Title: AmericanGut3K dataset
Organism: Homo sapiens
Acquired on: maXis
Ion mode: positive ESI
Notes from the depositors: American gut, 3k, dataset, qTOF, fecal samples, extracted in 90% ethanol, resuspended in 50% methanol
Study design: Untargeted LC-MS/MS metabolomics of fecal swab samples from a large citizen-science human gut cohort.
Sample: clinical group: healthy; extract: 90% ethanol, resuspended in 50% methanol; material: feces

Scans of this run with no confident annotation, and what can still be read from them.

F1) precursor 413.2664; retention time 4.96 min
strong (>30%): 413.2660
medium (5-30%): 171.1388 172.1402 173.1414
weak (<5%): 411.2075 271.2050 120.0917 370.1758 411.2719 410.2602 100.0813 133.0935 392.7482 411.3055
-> Ion formula probably C24H38NaO4+. This scan alone may not settle the call.

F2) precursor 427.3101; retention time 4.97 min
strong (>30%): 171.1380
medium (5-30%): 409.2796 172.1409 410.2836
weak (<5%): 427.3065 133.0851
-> Low-mass fragments fit 171.1380 C10H19O2+. Tentative formulas, best first: C22H43N4O2S+, score 0.43. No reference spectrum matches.

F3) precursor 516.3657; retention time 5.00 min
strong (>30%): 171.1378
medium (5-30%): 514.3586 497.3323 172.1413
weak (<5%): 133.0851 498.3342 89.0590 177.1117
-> Tentative formulas, best first: C31H50NO5+, score 0.18. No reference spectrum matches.

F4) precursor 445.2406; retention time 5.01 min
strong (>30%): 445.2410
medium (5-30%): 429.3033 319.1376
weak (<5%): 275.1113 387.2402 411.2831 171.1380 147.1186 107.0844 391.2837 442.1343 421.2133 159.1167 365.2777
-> Ion formula probably C20H38NaO9+. This scan alone may not settle the call.

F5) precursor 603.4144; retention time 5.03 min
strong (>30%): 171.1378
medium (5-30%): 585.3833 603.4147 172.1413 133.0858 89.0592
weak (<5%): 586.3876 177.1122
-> Low-mass fragments fit 89.0592 C4H9O2+. Tentative formulas, best first: C38H55N2O4+, score 0.51. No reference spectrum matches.

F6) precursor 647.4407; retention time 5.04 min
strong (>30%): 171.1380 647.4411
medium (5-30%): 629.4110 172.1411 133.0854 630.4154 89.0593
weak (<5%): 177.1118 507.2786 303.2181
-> Low-mass fragments fit 171.1380 C10H19O2+, 89.0593 C4H9O2+. No formula scored well. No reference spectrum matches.

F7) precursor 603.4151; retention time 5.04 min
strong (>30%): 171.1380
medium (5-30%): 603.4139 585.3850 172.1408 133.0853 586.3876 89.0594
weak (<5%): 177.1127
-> Low-mass fragments fit 171.1380 C10H19O2+, 89.0594 C4H9O2+. No formula scored well. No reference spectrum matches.

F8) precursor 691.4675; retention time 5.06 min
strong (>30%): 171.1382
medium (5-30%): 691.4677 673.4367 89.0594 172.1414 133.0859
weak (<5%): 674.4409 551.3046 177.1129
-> Tentatively CCCCCCCC(=O)OCCOCCOCCOCCOCCOCCOCCOCCOCCOCCOCCOCCO (C32H64O14, [M+NH4]+). The selected precursor is its M+1 isotope peak.

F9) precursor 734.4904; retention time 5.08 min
strong (>30%): 734.4905 [C34H72NO15+ precursor] 171.1379 [C10H19O2+ (piece *CCOC(=O)CCCCCCC)]
medium (5-30%): 717.4647 [C34H69O15+ loss of NH3] 172.1413 133.0863 [C6H13O3+ (piece *CCOCCOCCO)] 89.0587 [C4H9O2+ (piece *CCOCCO)]
weak (<5%): 177.1118 [C8H17O4+ (piece *CCOCCOCCOCCO)] 718.4694 303.2180 719.4622
-> Likely CCCCCCCC(=O)OCCOCCOCCOCCOCCOCCOCCOCCOCCOCCOCCOCCOCCO (C34H68O15, [M+NH4]+).
Possible structures for C34H68O15 [M+NH4]+ (probability): CCCCCCCC(=O)OCCOCCOCCOCCOCCOCCOCCOCCOCCOCCOCCOCCOCCO (74%); CCCCC(CC)C(=O)OCCOCCOCCOCCOCCOCCOCCOCCOCCOCCOCCOCCOCCO (4%); something else (22%)

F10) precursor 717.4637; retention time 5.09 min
strong (>30%): 171.1374 [C10H19O2+ (piece *CCOC(=O)CCCCCCC)]
medium (5-30%): 172.1400 717.4619 [C34H69O15+ precursor] 133.0850 [C6H13O3+ (piece *CCOCCOCCO)] 89.0592 [C4H9O2+ (piece *CCOCCO)] 177.1124 [C8H17O4+ (piece *CCOCCOCCOCCO)]
weak (<5%): 303.2150 215.1597 221.1378
-> Likely CCCCCCCC(=O)OCCOCCOCCOCCOCCOCCOCCOCCOCCOCCOCCOCCOCCO (C34H68O15, [M+H]+).
Possible structures for C34H68O15 [M+H]+ (probability): CCCCCCCC(=O)OCCOCCOCCOCCOCCOCCOCCOCCOCCOCCOCCOCCOCCO (75%); something else (25%)

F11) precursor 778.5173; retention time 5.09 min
strong (>30%): 171.1378 [C10H19O2+ (piece *CCOC(=O)CCCCCCC)] 778.5171 [C36H76NO16+ precursor]
medium (5-30%): 172.1406 133.0858 [C6H13O3+ (piece *CCOCCOCCO)] 761.4863 [C36H73O16+ loss of NH3] 89.0583
weak (<5%): 177.1119 [C8H17O4+ (piece *CCOCCOCCOCCO)] 762.4936
-> Likely CCCCCCCC(=O)OCCOCCOCCOCCOCCOCCOCCOCCOCCOCCOCCOCCOCCOCCO (C36H72O16, [M+NH4]+). Class: Fatty Acyls.
Possible structures for C36H72O16 [M+NH4]+ (probability): CCCCCCCC(=O)OCCOCCOCCOCCOCCOCCOCCOCCOCCOCCOCCOCCOCCOCCO (72%); CCCCC(CC)C(=O)OCCOCCOCCOCCOCCOCCOCCOCCOCCOCCOCCOCCOCCOCCO (4%); something else (24%)

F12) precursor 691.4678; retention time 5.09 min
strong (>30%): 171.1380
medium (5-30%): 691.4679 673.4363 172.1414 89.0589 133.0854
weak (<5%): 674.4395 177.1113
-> Tentatively CCCCCCCC(=O)OCCOCCOCCOCCOCCOCCOCCOCCOCCOCCOCCOCCO (C32H64O14, [M+NH4]+). The selected precursor is its M+1 isotope peak.

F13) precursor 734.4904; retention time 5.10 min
strong (>30%): 734.4908 [C34H72NO15+ precursor] 171.1378 [C10H19O2+ (piece *CCOC(=O)CCCCCCC)]
medium (5-30%): 717.4620 [C34H69O15+ loss of NH3] 172.1421 133.0856 [C6H13O3+ (piece *CCOCCOCCO)] 89.0595 [C4H9O2+ (piece *CCOCCO)]
weak (<5%): 718.4673 215.1670
-> Likely CCCCCCCC(=O)OCCOCCOCCOCCOCCOCCOCCOCCOCCOCCOCCOCCOCCO (C34H68O15, [M+NH4]+). Class: Fatty Acyls.
Possible structures for C34H68O15 [M+NH4]+ (probability): CCCCCCCC(=O)OCCOCCOCCOCCOCCOCCOCCOCCOCCOCCOCCOCCOCCO (74%); CCCCC(CC)C(=O)OCCOCCOCCOCCOCCOCCOCCOCCOCCOCCOCCOCCOCCO (4%); something else (22%)

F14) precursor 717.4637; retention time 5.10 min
strong (>30%): 171.1377 [C10H19O2+ (piece *CCOC(=O)CCCCCCC)]
medium (5-30%): 717.4636 [C34H69O15+ precursor] 172.1416 133.0849 [C6H13O3+ (piece *CCOCCOCCO)] 89.0590 [C4H9O2+ (piece *CCOCCO)] 177.1121 [C8H17O4+ (piece *CCOCCOCCOCCO)] 303.2180
weak (<5%): 325.1603 221.1368 215.1636
-> Likely CCCCCCCC(=O)OCCOCCOCCOCCOCCOCCOCCOCCOCCOCCOCCOCCOCCO (C34H68O15, [M+H]+).
Possible structures for C34H68O15 [M+H]+ (probability): CCCCCCCC(=O)OCCOCCOCCOCCOCCOCCOCCOCCOCCOCCOCCOCCOCCO (74%); something else (26%)

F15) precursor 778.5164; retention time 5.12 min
strong (>30%): 171.1384 [C10H19O2+] 778.5128 [C36H76NO16+ precursor] 391.2835 [C24H39O4+] 373.2733 [C24H37O3+] 355.2642 [C24H35O2+]
medium (5-30%): 309.2565 [C23H33+] 392.2873 172.1413 356.2674 133.0861 [C6H13O3+] 89.0596 [C4H9O2+] 337.2523 [C24H33O+] 374.2759 761.4972
-> Tentatively CCCCCCCC(=O)OCCOCCOCCOCCOCCOCCOCCOCCOCCOCCOCCOCCOCCOCCO (C36H72O16, [M+NH4]+).
Possible structures for C36H72O16 [M+NH4]+ (probability): CCCCCCCC(=O)OCCOCCOCCOCCOCCOCCOCCOCCOCCOCCOCCOCCOCCOCCO (68%); CCCCC(CC)C(=O)OCCOCCOCCOCCOCCOCCOCCOCCOCCOCCOCCOCCOCCOCCO (4%); something else (28%)

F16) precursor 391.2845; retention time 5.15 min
strong (>30%): 371.2575 373.2728 [C24H37O3+ loss of H2O] 355.2631 [C24H35O2+ loss of 2 H2O] 309.2584 [C23H33+ loss of CH6O4] 325.2520 [C23H33O+ loss of CH6O3] 372.2608
medium (5-30%): 391.2834 [C24H39O4+ precursor] 374.2757 145.1013 [C11H13+] 353.2469 356.2661 337.2528 [C24H33O+ loss of 3 H2O] 147.1163 [C11H15+] 326.2576
-> The ion is C24H39O4+.

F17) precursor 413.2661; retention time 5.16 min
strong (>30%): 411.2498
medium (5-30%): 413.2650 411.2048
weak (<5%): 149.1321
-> The ion is C24H38NaO4+.

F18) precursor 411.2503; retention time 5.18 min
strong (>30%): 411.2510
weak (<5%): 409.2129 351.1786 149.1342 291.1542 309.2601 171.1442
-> Ion formula probably C24H36NaO4+. This scan alone may not settle the call.

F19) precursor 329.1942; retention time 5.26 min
strong (>30%): 149.1322 [C11H17+ loss of C6H12O6] 121.1003 [C9H13+]
medium (5-30%): 150.1374 95.0854 [C7H11+] 108.0869 313.1754 107.0815 270.1483 269.1368 [C14H21O5+ loss of C3H8O] 253.1058 109.1011 [C8H13+] 133.0988 149.0991 105.0672
-> C17H29O6+; most likely C17H28O6 as [M+H]+. No structure assigned. Class: Carboxylic acids and derivatives. This scan alone may not settle the call.

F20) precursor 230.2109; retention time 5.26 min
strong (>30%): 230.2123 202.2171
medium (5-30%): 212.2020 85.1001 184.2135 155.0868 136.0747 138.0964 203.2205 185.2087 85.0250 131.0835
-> The ion is C13H28NO2+. This scan alone may not settle the call.

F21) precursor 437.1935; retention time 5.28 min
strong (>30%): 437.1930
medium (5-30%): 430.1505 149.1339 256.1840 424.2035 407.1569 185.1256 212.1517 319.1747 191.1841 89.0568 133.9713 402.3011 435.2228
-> Ion formula probably C24H30NaO6+. This scan alone may not settle the call.

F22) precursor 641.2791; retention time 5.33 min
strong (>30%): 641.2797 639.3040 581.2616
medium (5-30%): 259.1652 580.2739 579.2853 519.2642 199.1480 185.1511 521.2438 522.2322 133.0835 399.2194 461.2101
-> No formula scored well. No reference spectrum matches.

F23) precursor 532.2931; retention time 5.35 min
strong (>30%): 532.2914 [C30H38N5O4+ precursor] 159.0920 [C10H11N2+] 385.2258 [C26H29N2O+ loss of C4H9N3O3] 504.2970 [C29H38N5O3+ loss of CO] 286.1535 [C16H20N3O2+] 433.2265 258.1586 [C15H20N3O+]
medium (5-30%): 334.1535 [C20H20N3O2+ loss of C10H18N2O2] 347.2160 160.0941 335.1592 [C15H21N5O4+•] 171.1490 [C9H19N2O+] 199.1485 [C15H19+] 346.2107 [C19H28N3O3+ loss of C11H10N2O]
-> Ion formula probably C30H38N5O4+.

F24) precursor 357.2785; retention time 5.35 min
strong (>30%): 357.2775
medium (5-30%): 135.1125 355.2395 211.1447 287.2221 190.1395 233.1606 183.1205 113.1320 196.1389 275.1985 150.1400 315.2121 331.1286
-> The ion is C24H37O2+. This scan alone may not settle the call.

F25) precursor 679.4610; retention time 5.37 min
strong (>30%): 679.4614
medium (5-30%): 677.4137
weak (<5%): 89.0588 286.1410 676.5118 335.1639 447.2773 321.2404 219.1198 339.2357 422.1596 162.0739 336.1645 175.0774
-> Ion formula probably C33H68NaO12+. This ion alone may not settle the call.

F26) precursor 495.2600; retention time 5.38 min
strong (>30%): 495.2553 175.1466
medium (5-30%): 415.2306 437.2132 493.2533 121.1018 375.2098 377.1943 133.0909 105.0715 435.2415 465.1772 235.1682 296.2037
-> Ion formula probably C26H39O9+. This scan alone may not settle the call.

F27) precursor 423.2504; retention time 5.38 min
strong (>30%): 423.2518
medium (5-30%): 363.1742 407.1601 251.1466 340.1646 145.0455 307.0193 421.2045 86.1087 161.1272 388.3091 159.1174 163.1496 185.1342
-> The ion is C25H36NaO4+. This ion alone may not settle the call.

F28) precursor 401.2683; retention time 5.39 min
strong (>30%): 383.2578 [C25H35O3+ loss of H2O] 337.2567
medium (5-30%): 384.2550 401.2674 365.2440 145.1019 338.2483 213.1637 [C16H21+ loss of C9H16O4] 159.1174 [C12H15+] 319.2422 [C24H31+ loss of CH6O4] 366.2548 399.2655 215.1747 157.1033
-> C25H37O4+; most likely C25H36O4 as [M+H]+. No structure assigned.

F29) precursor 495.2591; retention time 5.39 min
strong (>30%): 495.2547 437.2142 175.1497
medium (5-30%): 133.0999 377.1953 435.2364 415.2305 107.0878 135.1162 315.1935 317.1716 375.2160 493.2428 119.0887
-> Ion formula probably C26H39O9+.
